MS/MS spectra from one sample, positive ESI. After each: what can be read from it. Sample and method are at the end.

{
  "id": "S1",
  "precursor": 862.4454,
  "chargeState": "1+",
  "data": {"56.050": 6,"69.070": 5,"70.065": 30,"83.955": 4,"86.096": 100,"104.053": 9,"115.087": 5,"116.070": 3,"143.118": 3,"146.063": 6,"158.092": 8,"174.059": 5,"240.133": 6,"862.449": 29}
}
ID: Fragments with one fitting formula: 158.092 C6H12N3O2+, 86.096 C5H12N+, 70.065 C4H8N+, 69.070 C5H9+, 56.050 C3H6N+. No formula scored well. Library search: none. RT = 257 s

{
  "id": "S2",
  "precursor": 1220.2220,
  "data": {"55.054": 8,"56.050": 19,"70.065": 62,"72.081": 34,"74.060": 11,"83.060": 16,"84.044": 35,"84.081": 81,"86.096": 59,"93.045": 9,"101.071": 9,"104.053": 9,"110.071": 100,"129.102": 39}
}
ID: Fragments with one fitting formula: 129.102 C6H13N2O+, 110.071 C5H8N3+, 101.071 C4H9N2O+, 93.045 C5H5N2+, 86.096 C5H12N+, 84.081 C5H10N+, 84.044 C4H6NO+, 83.060 C4H7N2+, 74.060 C3H8NO+, 72.081 C4H10N+, 70.065 C4H8N+, 56.050 C3H6N+, 55.054 C4H7+. No formula scored well. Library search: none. RT = 251 s

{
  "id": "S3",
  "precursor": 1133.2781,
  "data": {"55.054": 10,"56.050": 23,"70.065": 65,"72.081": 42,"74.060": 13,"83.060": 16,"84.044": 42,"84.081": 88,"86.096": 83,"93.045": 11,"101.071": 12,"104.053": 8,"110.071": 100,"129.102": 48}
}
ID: Fragments with one fitting formula: 129.102 C6H13N2O+, 110.071 C5H8N3+, 101.071 C4H9N2O+, 93.045 C5H5N2+, 86.096 C5H12N+, 84.081 C5H10N+, 84.044 C4H6NO+, 83.060 C4H7N2+, 74.060 C3H8NO+, 72.081 C4H10N+, 70.065 C4H8N+, 56.050 C3H6N+, 55.054 C4H7+. No formula scored well. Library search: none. RT = 250 s

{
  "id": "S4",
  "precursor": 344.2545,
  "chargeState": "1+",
  "data": {"55.055": [6, "C4H7+"],"64.936": 5,"72.081": [76, "C4H10N+"],"86.096": [100, "C5H12N+"],"91.062": 6,"122.033": 5,"163.798": 6,"185.164": [32, "C10H21N2O+ (C7H13NO3 lost)"],"213.159": [25, "C11H21N2O2+ (C6H13NO2 lost)"],"245.184": 7}
}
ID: Tentatively Val-Leu-Ile, CCC(C)C(NC(=O)C(CC(C)C)NC(=O)C(N)C(C)C)C(=O)O or a related isomer (C17H33N3O4, [M+H]+). Class: Polypeptides. RT = 254 s.
Ranked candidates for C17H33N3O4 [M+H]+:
- Val-Ile-Ile, CCC(C)C(NC(=O)C(NC(=O)C(N)C(C)C)C(C)CC)C(=O)O (0.06)
- Val-Ile-Leu, CCC(C)C(NC(=O)C(N)C(C)C)C(=O)NC(CC(C)C)C(=O)O (0.04)
- Val-Leu-Ile, CCC(C)C(NC(=O)C(CC(C)C)NC(=O)C(N)C(C)C)C(=O)O (0.03)
- something else (0.87)

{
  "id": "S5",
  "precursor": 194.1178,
  "data": {"58.065": [24, "C3H8N+ (C8H8O2 lost)"],"59.049": [12, "C3H7O+ (C8H9NO lost)"],"72.044": [100, "C3H6NO+ (C8H10O lost)"],"77.096": 5,"88.022": 22,"89.060": 6,"90.992": 5,"106.032": 24,"107.049": [15, "C7H7O+ (C4H9NO lost)"],"132.048": 96,"135.044": [76, "C8H7O2+ (C3H9N lost)"],"149.060": [11, "C9H9O2+ (C2H7N lost)"],"194.117": [95, "C11H16NO2+ (precursor)"]}
}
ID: C11H16NO2+; most likely C11H15NO2 as [M+H]+. No structure assigned. This scan alone may not settle the call. RT = 255 s

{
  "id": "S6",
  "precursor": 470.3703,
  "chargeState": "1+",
  "data": {"69.070": [10, "C5H9+"],"70.065": [6, "C4H8N+"],"86.096": [8, "C5H12N+"],"96.081": [30, "C6H10N+"],"113.107": [21, "C6H13N2+"],"114.091": [66, "C6H12NO+"],"132.101": 4,"209.165": [33, "C12H21N2O+"],"226.191": [9, "C12H24N3O+"],"227.177": 6,"228.160": [5, "C12H22NO3+"],"322.249": [25, "C18H32N3O2+ (C6H16N2O2 lost)"],"435.333": [26, "C24H43N4O3+ (H2O + NH3 lost)"],"453.343": [100, "C24H45N4O4+ (NH3 lost)"]}
}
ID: [M+NH4]+ of C24H44N4O4; best candidate, uncertain: O=C1CCCCCNC(=O)CCCCCNC(=O)CCCCCNC(=O)CCCCCN1. RT = 250 s.
Ranked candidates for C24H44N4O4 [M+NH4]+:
- O=C1CCCCCNC(=O)CCCCCNC(=O)CCCCCNC(=O)CCCCCN1 (0.61)
- something else (0.39)

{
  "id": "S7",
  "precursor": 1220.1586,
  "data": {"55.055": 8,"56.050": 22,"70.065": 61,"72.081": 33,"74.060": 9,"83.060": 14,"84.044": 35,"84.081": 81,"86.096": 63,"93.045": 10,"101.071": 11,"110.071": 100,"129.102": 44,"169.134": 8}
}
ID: Fragments with one fitting formula: 169.134 C9H17N2O+, 129.102 C6H13N2O+, 110.071 C5H8N3+, 101.071 C4H9N2O+, 93.045 C5H5N2+, 86.096 C5H12N+, 84.081 C5H10N+, 84.044 C4H6NO+, 83.060 C4H7N2+, 74.060 C3H8NO+, 72.081 C4H10N+, 70.065 C4H8N+, 56.050 C3H6N+, 55.055 C4H7+. No formula scored well. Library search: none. RT = 249 s

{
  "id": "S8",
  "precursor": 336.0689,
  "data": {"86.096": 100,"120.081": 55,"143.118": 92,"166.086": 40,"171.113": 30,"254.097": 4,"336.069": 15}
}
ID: Best ion formula, uncertain: C19H14NO3S+. This scan alone may not settle the call. RT = 256 s

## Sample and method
Sample origin: Mus musculus
Acquired on: Q Exactive
Sample: genotype: wild type; material: ileum; extract: 70% methanol
Data set: BAAT knockout mouse metabolome
MassIVE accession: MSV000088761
